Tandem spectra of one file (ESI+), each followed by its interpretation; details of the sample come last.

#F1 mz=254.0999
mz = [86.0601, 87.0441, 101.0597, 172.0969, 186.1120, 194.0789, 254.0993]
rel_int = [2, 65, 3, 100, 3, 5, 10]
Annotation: [M+Na]+ of C10H17NO5; best candidate, uncertain: 2-[acetyl(2-acetyloxyethyl)amino]ethyl acetate, CC(=O)OCCN(CCOC(C)=O)C(C)=O. Confidence 0.65. tR 376 s.
Possible structures for C10H17NO5 [M+Na]+ (probability): 2-[acetyl(2-acetyloxyethyl)amino]ethyl acetate, CC(=O)OCCN(CCOC(C)=O)C(C)=O: 65%; not listed: 35%
Fragment ions: 87.0441 C4H7O2+ loss of C6H10NNaO3; 172.0969 C8H14NO3+ loss of C2H3NaO2; 194.0789 C8H13NNaO3+ loss of C2H4O2; 254.0993 C10H17NNaO5+ precursor

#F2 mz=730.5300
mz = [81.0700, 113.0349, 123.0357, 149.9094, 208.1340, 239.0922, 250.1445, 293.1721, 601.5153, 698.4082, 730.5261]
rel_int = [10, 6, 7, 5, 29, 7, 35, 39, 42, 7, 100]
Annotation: Ion formula probably C40H75NO8P+. The selected precursor is its M+2 isotope peak. tR 392 s.

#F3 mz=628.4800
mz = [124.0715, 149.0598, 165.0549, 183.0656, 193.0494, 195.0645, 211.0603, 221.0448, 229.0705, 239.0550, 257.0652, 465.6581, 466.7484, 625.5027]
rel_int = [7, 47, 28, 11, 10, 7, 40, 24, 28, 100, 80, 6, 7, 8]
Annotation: Ion formula probably C35H66NO8+. Confidence 0.51. tR 372 s.
Fragment ions: 149.0598 C9H9O2+; 165.0549 C9H9O3+; 183.0656 C9H11O4+; 193.0494 C10H9O4+; 195.0645 C10H11O4+; 211.0603 C10H11O5+; 221.0448 C11H9O5+; 229.0705 C10H13O6+; 239.0550 C11H11O6+; 257.0652 C11H13O7+

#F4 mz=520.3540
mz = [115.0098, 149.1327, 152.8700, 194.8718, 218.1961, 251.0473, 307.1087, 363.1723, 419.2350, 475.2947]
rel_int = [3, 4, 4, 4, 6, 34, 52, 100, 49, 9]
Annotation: [M+NH4]+ of C30H47O4P; best candidate, uncertain: bis(2,4-ditert-butylphenyl) ethyl phosphate, CCOP(=O)(Oc1ccc(C(C)(C)C)cc1C(C)(C)C)Oc1ccc(C(C)(C)C)cc1C(C)(C)C. Confidence 0.64. tR 360 s.
Possible structures for C30H47O4P [M+NH4]+ (probability): bis(2,4-ditert-butylphenyl) ethyl phosphate, CCOP(=O)(Oc1ccc(C(C)(C)C)cc1C(C)(C)C)Oc1ccc(C(C)(C)C)cc1C(C)(C)C: 64%; not listed: 36%
Fragment ions: 149.1327 C11H17+; 251.0473 C12H12O4P+; 307.1087 C16H20O4P+; 363.1723 C20H28O4P+ loss of C10H23N; 419.2350 C24H36O4P+ loss of C6H15N; 475.2947 C28H44O4P+ loss of C2H7N

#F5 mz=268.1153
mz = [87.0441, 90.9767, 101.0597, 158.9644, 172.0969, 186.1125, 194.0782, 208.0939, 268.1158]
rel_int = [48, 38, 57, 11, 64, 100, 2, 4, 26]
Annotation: Ion formula probably C11H19NNaO5+. Another ion of the same compound would help confirm this. Confidence 0.59. tR 376 s.
Fragment ions: 87.0441 C4H7O2+ loss of C7H12NNaO3; 101.0597 C5H9O2+ loss of C6H10NNaO3; 172.0969 C8H14NO3+ loss of C3H5NaO2; 186.1125 C9H16NO3+ loss of C2H3NaO2; 268.1158 C11H19NNaO5+ precursor

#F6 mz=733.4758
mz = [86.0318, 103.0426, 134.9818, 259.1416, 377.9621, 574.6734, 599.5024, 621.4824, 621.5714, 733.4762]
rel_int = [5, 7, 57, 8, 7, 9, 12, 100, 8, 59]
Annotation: Tentatively CCCCCC=CCC=CCCCCCCCC(=O)OCC(COP(=O)(O)OC)OC(=O)CCCCCCCC=CCC=CCCCCC or a related isomer (C40H71O8P, [M+Na]+). Confidence 0.59. tR 380 s.
Possible structures for C40H71O8P [M+Na]+ (probability): CCCCCC=CCC=CCCCCCCCC(=O)OCC(COP(=O)(O)OC)OC(=O)CCCCCCCC=CCC=CCCCCC: 59%; CCC=CCC=CCC=CCCCCCCCCCC(=O)OC(COC(=O)CCCCCCCC=CCCCCCC)COP(=O)(O)OC: 4%; not listed: 37%
Fragment ions: 134.9818 CH5NaO4P+; 733.4762 C40H71NaO8P+ precursor

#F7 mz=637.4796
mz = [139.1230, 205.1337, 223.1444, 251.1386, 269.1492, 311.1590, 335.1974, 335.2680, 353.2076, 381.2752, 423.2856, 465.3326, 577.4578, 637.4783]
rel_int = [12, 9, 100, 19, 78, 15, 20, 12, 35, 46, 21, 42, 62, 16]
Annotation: C36H65N2O7+; most likely C36H64N2O7 as [M+H]+. No structure assigned. Another ion of the same compound would help confirm this. Confidence 0.76. tR 361 s.
Fragment ions: 139.1230 C8H15N2+; 205.1337 C12H17N2O+; 223.1444 C12H19N2O2+; 251.1386 C13H19N2O3+; 269.1492 C13H21N2O4+; 311.1590 C15H23N2O5+; 335.1974 C18H27N2O4+; 335.2680 C20H35N2O2+; 353.2076 C18H29N2O5+; 381.2752 C21H37N2O4+; 423.2856 C23H39N2O5+; 465.3326 C26H45N2O5+ loss of C10H20O2; 577.4578 C34H61N2O5+ loss of C2H4O2; 637.4783 C36H65N2O7+ precursor

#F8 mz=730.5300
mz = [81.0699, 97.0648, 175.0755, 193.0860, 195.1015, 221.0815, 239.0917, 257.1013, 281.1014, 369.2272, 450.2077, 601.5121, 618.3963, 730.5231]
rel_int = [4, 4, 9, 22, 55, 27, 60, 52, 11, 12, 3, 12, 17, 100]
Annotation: Tentatively CCCCCC=CCC=CCCCCCCCC(=O)OCC(COP(=O)(O)OC)OC(=O)CCCCCCCC=CCC=CCCCCC or a related isomer (C40H71O8P, [M+NH4]+). The selected precursor is its M+2 isotope peak. Confidence 0.53. tR 384 s.

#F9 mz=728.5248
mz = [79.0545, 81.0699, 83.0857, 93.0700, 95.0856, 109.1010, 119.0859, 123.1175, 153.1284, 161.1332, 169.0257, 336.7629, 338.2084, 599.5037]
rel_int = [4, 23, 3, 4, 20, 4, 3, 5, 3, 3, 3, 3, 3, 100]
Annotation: Likely CCCCCC=CCC=CCCCCCCCC(=O)OCC(COP(=O)(O)OC)OC(=O)CCCCCCCC=CCC=CCCCCC or a close isomer (C40H71O8P, [M+NH4]+). Confidence 0.72. tR 362 s.
Possible structures for C40H71O8P [M+NH4]+ (probability): CCCCCC=CCC=CCCCCCCCC(=O)OCC(COP(=O)(O)OC)OC(=O)CCCCCCCC=CCC=CCCCCC: 72%; CCC=CCC=CCC=CCCCCCCCCCC(=O)OC(COC(=O)CCCCCCCC=CCCCCCC)COP(=O)(O)OC: 3%; not listed: 25%
Fragment ions: 81.0699 C6H9+; 93.0700 C7H9+; 95.0856 C7H11+; 109.1010 C8H13+; 123.1175 C9H15+; 599.5037 C39H67O4+ loss of CH8NO4P

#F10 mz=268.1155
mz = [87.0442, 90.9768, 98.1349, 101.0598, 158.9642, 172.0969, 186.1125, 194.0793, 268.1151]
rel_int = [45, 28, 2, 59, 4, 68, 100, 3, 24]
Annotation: C11H19NNaO5+; most likely C11H19NO5 as [M+Na]+. No structure assigned. Likely class: Carboxylic acids and derivatives. Another ion of the same compound would help confirm this. Confidence 0.81. tR 368 s.
Fragment ions: 87.0442 C4H7O2+ loss of C7H12NNaO3; 101.0598 C5H9O2+ loss of C6H10NNaO3; 172.0969 C8H14NO3+ loss of C3H5NaO2; 186.1125 C9H16NO3+ loss of C2H3NaO2; 268.1151 C11H19NNaO5+ precursor

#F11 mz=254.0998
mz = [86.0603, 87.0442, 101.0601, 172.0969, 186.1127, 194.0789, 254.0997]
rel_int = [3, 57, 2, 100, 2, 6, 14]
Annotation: [M+Na]+ of C10H17NO5; best candidate, uncertain: 2-[acetyl(2-acetyloxyethyl)amino]ethyl acetate, CC(=O)OCCN(CCOC(C)=O)C(C)=O. Confidence 0.65. tR 394 s.
Possible structures for C10H17NO5 [M+Na]+ (probability): 2-[acetyl(2-acetyloxyethyl)amino]ethyl acetate, CC(=O)OCCN(CCOC(C)=O)C(C)=O: 65%; not listed: 35%
Fragment ions: 87.0442 C4H7O2+ loss of C6H10NNaO3; 172.0969 C8H14NO3+ loss of C2H3NaO2; 194.0789 C8H13NNaO3+ loss of C2H4O2; 254.0997 C10H17NNaO5+ precursor

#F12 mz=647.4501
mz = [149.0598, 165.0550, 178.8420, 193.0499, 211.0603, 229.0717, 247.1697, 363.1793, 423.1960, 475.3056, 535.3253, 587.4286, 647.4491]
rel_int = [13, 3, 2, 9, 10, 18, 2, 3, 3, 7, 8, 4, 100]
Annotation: C36H64NaO8+; most likely C36H64O8 as [M+Na]+. No structure assigned. Confidence 0.73. tR 387 s.
Fragment ions: 149.0598 C9H9O2+; 165.0550 C9H9O3+; 193.0499 C10H9O4+; 211.0603 C10H11O5+; 229.0717 C10H13O6+; 247.1697 C16H23O2+; 363.1793 C18H28NaO6+; 475.3056 C26H44NaO6+ loss of C10H20O2; 535.3253 C28H48NaO8+ loss of C8H16; 587.4286 C34H60NaO6+ loss of C2H4O2; 647.4491 C36H64NaO8+ precursor

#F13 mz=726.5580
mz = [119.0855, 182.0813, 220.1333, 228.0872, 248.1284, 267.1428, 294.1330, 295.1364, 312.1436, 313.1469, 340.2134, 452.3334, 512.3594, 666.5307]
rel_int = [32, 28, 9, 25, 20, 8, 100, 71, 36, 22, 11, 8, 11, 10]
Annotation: Fragments with one fitting formula: 119.0855 C9H11+. tR 388 s.

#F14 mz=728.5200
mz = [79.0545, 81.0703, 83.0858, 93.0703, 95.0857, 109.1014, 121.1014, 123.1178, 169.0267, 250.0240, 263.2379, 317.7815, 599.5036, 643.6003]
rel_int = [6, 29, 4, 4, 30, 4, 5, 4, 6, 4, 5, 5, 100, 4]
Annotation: Likely CCCCCC=CCC=CCCCCCCCC(=O)OCC(COP(=O)(O)OC)OC(=O)CCCCCCCC=CCC=CCCCCC or a close isomer (C40H71O8P, [M+NH4]+). Confidence 0.72. tR 391 s.
Possible structures for C40H71O8P [M+NH4]+ (probability): CCCCCC=CCC=CCCCCCCCC(=O)OCC(COP(=O)(O)OC)OC(=O)CCCCCCCC=CCC=CCCCCC: 72%; CCC=CCC=CCC=CCCCCCCCCCC(=O)OC(COC(=O)CCCCCCCC=CCCCCCC)COP(=O)(O)OC: 3%; not listed: 25%
Fragment ions: 79.0545 C6H7+; 81.0703 C6H9+; 93.0703 C7H9+; 95.0857 C7H11+; 109.1014 C8H13+; 121.1014 C9H13+; 123.1178 C9H15+; 169.0267 C4H10O5P+; 263.2379 C18H31O+; 599.5036 C39H67O4+ loss of CH8NO4P

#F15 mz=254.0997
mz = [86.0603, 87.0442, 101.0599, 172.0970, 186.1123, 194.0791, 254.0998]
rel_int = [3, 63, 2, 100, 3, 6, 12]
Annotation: [M+Na]+ of C10H17NO5; best candidate, uncertain: 2-[acetyl(2-acetyloxyethyl)amino]ethyl acetate, CC(=O)OCCN(CCOC(C)=O)C(C)=O. Confidence 0.65. tR 382 s.
Possible structures for C10H17NO5 [M+Na]+ (probability): 2-[acetyl(2-acetyloxyethyl)amino]ethyl acetate, CC(=O)OCCN(CCOC(C)=O)C(C)=O: 65%; not listed: 35%
Fragment ions: 87.0442 C4H7O2+ loss of C6H10NNaO3; 172.0970 C8H14NO3+ loss of C2H3NaO2; 194.0791 C8H13NNaO3+ loss of C2H4O2; 254.0998 C10H17NNaO5+ precursor

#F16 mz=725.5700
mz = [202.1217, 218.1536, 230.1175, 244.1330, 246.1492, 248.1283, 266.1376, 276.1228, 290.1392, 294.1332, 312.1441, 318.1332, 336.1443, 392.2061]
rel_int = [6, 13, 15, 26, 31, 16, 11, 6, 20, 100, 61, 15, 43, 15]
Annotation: Candidate ion formulas, none certain: C41H77N2O8+ (98% of fragment height). tR 385 s.

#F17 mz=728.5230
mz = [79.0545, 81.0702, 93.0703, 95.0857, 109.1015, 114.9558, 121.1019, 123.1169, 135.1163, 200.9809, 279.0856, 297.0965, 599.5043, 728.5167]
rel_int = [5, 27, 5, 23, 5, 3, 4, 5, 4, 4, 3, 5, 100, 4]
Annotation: Likely CCCCCC=CCC=CCCCCCCCC(=O)OCC(COP(=O)(O)OC)OC(=O)CCCCCCCC=CCC=CCCCCC or a close isomer (C40H71O8P, [M+NH4]+). Confidence 0.71. tR 374 s.
Possible structures for C40H71O8P [M+NH4]+ (probability): CCCCCC=CCC=CCCCCCCCC(=O)OCC(COP(=O)(O)OC)OC(=O)CCCCCCCC=CCC=CCCCCC: 71%; CCC=CCC=CCC=CCCCCCCCCCC(=O)OC(COC(=O)CCCCCCCC=CCCCCCC)COP(=O)(O)OC: 3%; not listed: 26%
Fragment ions: 79.0545 C6H7+; 81.0702 C6H9+; 93.0703 C7H9+; 95.0857 C7H11+; 109.1015 C8H13+; 123.1169 C9H15+; 135.1163 C10H15+; 599.5043 C39H67O4+ loss of CH8NO4P; 728.5167 C40H75NO8P+ precursor

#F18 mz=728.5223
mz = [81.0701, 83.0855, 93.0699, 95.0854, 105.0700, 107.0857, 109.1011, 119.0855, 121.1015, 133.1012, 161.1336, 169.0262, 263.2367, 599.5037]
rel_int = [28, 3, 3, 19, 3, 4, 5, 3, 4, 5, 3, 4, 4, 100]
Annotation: Likely CCCCCC=CCC=CCCCCCCCC(=O)OCC(COP(=O)(O)OC)OC(=O)CCCCCCCC=CCC=CCCCCC or a close isomer (C40H71O8P, [M+NH4]+). Confidence 0.73. tR 367 s.
Possible structures for C40H71O8P [M+NH4]+ (probability): CCCCCC=CCC=CCCCCCCCC(=O)OCC(COP(=O)(O)OC)OC(=O)CCCCCCCC=CCC=CCCCCC: 73%; CCC=CCC=CCC=CCCCCCCCCCC(=O)OC(COC(=O)CCCCCCCC=CCCCCCC)COP(=O)(O)OC: 3%; not listed: 24%
Fragment ions: 81.0701 C6H9+; 95.0854 C7H11+; 107.0857 C8H11+; 109.1011 C8H13+; 121.1015 C9H13+; 133.1012 C10H13+; 263.2367 C18H31O+; 599.5037 C39H67O4+ loss of CH8NO4P

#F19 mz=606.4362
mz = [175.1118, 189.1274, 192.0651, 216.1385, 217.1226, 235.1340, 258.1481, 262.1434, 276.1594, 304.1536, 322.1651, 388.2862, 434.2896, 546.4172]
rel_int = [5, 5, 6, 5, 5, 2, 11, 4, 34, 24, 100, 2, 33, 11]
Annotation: Mass differences fit C2H4O2 to 546.4172. Candidate ion formulas, none certain: C35H60NO7+ (100% of fragment height). If C35H60NO7+: main product ions: 546.4172 C33H56NO5+, 434.2896 C25H40NO5+, 322.1651 C17H24NO5+, 304.1536 C17H22NO4+, 276.1594 C16H22NO3+, 262.1434 C15H20NO3+, 258.1481 C16H20NO2+, 217.1226 C14H17O2+, 216.1385 C14H18NO+, 192.0651 C10H10NO3+, 189.1274 C13H17O+, 175.1118 C12H15O+. tR 366 s.

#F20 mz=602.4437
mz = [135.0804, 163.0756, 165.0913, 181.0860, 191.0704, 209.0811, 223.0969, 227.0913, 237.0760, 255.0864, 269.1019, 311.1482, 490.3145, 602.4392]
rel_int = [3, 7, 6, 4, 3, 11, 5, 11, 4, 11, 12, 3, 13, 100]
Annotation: Candidate ion formulas, none certain: C36H60NO6+ (93% of fragment height). tR 369 s.

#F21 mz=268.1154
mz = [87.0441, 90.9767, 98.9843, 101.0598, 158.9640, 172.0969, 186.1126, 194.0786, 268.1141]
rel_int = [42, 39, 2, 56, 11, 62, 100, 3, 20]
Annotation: Ion formula probably C11H19NNaO5+. Another ion of the same compound would help confirm this. Confidence 0.75. tR 382 s.
Fragment ions: 87.0441 C4H7O2+ loss of C7H12NNaO3; 101.0598 C5H9O2+ loss of C6H10NNaO3; 172.0969 C8H14NO3+ loss of C3H5NaO2; 186.1126 C9H16NO3+ loss of C2H3NaO2; 268.1141 C11H19NNaO5+ precursor

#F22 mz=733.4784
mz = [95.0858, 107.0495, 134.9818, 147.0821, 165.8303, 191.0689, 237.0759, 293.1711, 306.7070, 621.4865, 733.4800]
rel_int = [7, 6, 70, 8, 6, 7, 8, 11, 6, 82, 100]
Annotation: Composition C40H71NaO8P+; not identified further. tR 384 s.

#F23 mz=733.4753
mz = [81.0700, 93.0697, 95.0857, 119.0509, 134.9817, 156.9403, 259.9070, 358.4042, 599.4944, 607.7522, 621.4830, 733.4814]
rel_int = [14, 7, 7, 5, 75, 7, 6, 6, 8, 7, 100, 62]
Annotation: Tentatively CCCCCC=CCC=CCCCCCCCC(=O)OCC(COP(=O)(O)OC)OC(=O)CCCCCCCC=CCC=CCCCCC or a related isomer (C40H71O8P, [M+Na]+). Confidence 0.61. tR 367 s.
Possible structures for C40H71O8P [M+Na]+ (probability): CCCCCC=CCC=CCCCCCCCC(=O)OCC(COP(=O)(O)OC)OC(=O)CCCCCCCC=CCC=CCCCCC: 61%; CCC=CCC=CCC=CCCCCCCCCCC(=O)OC(COC(=O)CCCCCCCC=CCCCCCC)COP(=O)(O)OC: 4%; not listed: 35%
Fragment ions: 81.0700 C6H9+; 93.0697 C7H9+; 95.0857 C7H11+; 134.9817 CH5NaO4P+; 733.4814 C40H71NaO8P+ precursor

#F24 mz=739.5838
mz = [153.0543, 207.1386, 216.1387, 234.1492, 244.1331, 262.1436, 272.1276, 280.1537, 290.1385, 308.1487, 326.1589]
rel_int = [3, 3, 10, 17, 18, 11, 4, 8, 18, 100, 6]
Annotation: Candidate ion formulas, none certain: C42H79N2O8+ (100% of fragment height). tR 390 s.

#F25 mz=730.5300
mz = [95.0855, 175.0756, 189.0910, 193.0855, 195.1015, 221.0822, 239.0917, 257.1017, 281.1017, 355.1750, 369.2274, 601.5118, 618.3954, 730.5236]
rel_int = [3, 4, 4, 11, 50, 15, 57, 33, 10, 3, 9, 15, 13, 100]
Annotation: Tentatively CCCCCC=CCC=CCCCCCCCC(=O)OCC(COP(=O)(O)OC)OC(=O)CCCCCCCC=CCC=CCCCCC or a related isomer (C40H71O8P, [M+NH4]+). The selected precursor is its M+2 isotope peak. Confidence 0.54. tR 383 s.

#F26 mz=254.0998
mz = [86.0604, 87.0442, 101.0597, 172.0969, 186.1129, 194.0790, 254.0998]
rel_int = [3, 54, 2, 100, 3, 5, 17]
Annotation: [M+Na]+ of C10H17NO5; best candidate, uncertain: 2-[acetyl(2-acetyloxyethyl)amino]ethyl acetate, CC(=O)OCCN(CCOC(C)=O)C(C)=O. Confidence 0.65. tR 364 s.
Possible structures for C10H17NO5 [M+Na]+ (probability): 2-[acetyl(2-acetyloxyethyl)amino]ethyl acetate, CC(=O)OCCN(CCOC(C)=O)C(C)=O: 65%; not listed: 35%
Fragment ions: 87.0442 C4H7O2+ loss of C6H10NNaO3; 172.0969 C8H14NO3+ loss of C2H3NaO2; 194.0790 C8H13NNaO3+ loss of C2H4O2; 254.0998 C10H17NNaO5+ precursor

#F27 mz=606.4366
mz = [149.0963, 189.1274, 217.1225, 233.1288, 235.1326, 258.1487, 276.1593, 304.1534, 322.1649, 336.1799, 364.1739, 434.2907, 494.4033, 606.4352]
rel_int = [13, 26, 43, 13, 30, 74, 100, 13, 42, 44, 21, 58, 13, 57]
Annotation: Candidate ion formulas, none certain: C35H60NO7+ (85% of fragment height). If C35H60NO7+: fragments: 434.2907 C25H40NO5+, 364.1739 C19H26NO6+, 336.1799 C18H26NO5+, 322.1649 C17H24NO5+, 304.1534 C17H22NO4+, 276.1593 C16H22NO3+, 258.1487 C16H20NO2+, 235.1326 C14H19O3+, 217.1225 C14H17O2+, 189.1274 C13H17O+, 149.0963 C10H13O+. tR 363 s.

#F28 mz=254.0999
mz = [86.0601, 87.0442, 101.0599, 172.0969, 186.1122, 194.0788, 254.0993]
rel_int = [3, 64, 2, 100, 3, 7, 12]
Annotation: [M+Na]+ of C10H17NO5; best candidate, uncertain: 2-[acetyl(2-acetyloxyethyl)amino]ethyl acetate, CC(=O)OCCN(CCOC(C)=O)C(C)=O. Confidence 0.65. tR 388 s.
Possible structures for C10H17NO5 [M+Na]+ (probability): 2-[acetyl(2-acetyloxyethyl)amino]ethyl acetate, CC(=O)OCCN(CCOC(C)=O)C(C)=O: 65%; not listed: 35%
Fragment ions: 87.0442 C4H7O2+ loss of C6H10NNaO3; 172.0969 C8H14NO3+ loss of C2H3NaO2; 194.0788 C8H13NNaO3+ loss of C2H4O2; 254.0993 C10H17NNaO5+ precursor

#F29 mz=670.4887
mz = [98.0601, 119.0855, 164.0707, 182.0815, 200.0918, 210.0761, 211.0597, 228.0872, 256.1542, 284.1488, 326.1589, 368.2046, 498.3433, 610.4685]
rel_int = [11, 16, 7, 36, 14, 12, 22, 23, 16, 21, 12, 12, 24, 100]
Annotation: Mass differences fit C2H4O2 to 610.4685. Candidate ion formulas, none certain: C37H68NO9+ (100% of fragment height). If C37H68NO9+: assigned ions: 610.4685 C35H64NO7+, 498.3433 C27H48NO7+, 326.1589 C16H24NO6+, 284.1488 C14H22NO5+, 256.1542 C13H22NO4+, 228.0872 C10H14NO5+, 211.0597 C10H11O5+, 210.0761 C10H12NO4+, 200.0918 C9H14NO4+, 182.0815 C9H12NO3+, 164.0707 C9H10NO2+, 119.0855 C9H11+. tR 369 s.

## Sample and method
MS platform: Q-Exactive
Run type: blank
Title: Corn Time Laps II
